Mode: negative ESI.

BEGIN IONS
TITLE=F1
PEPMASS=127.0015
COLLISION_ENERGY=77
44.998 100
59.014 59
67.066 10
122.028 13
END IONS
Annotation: Likely salt cluster ion: C3H4O4Na-. tR 8.7 min.

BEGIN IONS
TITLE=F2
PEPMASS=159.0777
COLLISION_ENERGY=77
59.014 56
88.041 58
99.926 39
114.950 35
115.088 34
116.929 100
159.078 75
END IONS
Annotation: Neutral losses: CO2 to 115.088. Peaks explained: 88.041 C3H6NO2-, 59.014 C2H3O2-. The ion is C6H11N2O3-. The spectrum may be mixed. tR 8.8 min.

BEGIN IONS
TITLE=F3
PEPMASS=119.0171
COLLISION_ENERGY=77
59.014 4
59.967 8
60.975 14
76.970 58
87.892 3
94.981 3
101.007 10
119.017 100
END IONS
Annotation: Neutral losses: C3H6 to 76.970. Fragments: 101.007 C4H5OS-, 76.970 CHO2S-, 60.975 CHOS-. Best ion formula, uncertain: C4H7O2S-. Class: Sulfonyls. The spectrum may be mixed. tR 8.8 min.

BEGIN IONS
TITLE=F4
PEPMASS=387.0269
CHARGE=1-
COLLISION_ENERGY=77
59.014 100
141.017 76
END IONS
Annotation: Likely salt cluster ion: C10H15O10Na4-. tR 8.8 min.

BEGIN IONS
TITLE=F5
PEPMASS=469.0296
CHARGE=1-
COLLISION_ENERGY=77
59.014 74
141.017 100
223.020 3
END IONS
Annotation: Likely salt cluster ion: C12H18O12Na5-. tR 8.8 min.

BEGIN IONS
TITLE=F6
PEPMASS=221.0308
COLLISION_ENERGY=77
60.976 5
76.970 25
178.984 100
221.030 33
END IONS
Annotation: Likely inorganic or metal-containing ion. tR 8.8 min.

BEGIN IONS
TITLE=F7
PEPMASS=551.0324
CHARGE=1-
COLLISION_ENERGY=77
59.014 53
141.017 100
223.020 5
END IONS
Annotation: Likely salt cluster ion: C14H21O14Na6-. tR 8.8 min.

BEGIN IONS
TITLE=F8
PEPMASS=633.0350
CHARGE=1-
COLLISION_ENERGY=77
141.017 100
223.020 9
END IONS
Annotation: Likely salt cluster ion: C16H24O16Na7-. tR 8.8 min.

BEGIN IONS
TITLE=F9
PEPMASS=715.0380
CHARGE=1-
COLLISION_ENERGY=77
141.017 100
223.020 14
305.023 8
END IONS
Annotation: Likely salt cluster ion: C18H27O18Na8-. tR 8.8 min.

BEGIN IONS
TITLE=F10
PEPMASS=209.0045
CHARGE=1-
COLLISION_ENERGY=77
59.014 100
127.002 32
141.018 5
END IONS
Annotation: Likely salt cluster ion: C5H7O6Na2-. tR 8.8 min.

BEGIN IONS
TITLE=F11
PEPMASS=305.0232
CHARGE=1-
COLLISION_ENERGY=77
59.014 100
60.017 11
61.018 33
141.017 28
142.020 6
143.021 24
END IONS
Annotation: Likely salt cluster ion: C8H12O8Na3-. tR 8.8 min.

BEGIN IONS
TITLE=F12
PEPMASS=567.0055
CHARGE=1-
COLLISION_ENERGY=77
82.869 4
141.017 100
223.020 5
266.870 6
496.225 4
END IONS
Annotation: Best ion formula, uncertain: C11H18N6O15P3-. tR 8.8 min.
Possible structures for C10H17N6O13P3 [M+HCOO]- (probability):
  0.37 5'-Guanylyl imidodiphosphate, N=c1nc(O)c2ncn(C3OC(COP(=O)(O)OP(=O)(O)NP(=O)(O)O)C(O)C3O)c2[nH]1
  0.63 none of these

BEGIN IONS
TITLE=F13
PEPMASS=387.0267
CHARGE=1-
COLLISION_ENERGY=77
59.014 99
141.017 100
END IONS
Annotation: Likely salt cluster ion: C10H15O10Na4-. tR 8.9 min.

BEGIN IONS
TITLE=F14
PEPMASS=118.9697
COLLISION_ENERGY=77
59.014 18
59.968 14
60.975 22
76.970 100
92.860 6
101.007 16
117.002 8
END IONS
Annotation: Likely inorganic or metal-containing ion. tR 8.9 min.

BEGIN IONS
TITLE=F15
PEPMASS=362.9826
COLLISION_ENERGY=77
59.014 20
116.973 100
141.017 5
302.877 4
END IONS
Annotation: Likely salt cluster ion: C8H12O8ClNa4-. tR 8.9 min.

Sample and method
Mass spectrometer: Thermo Orbitrap Exploris 240
This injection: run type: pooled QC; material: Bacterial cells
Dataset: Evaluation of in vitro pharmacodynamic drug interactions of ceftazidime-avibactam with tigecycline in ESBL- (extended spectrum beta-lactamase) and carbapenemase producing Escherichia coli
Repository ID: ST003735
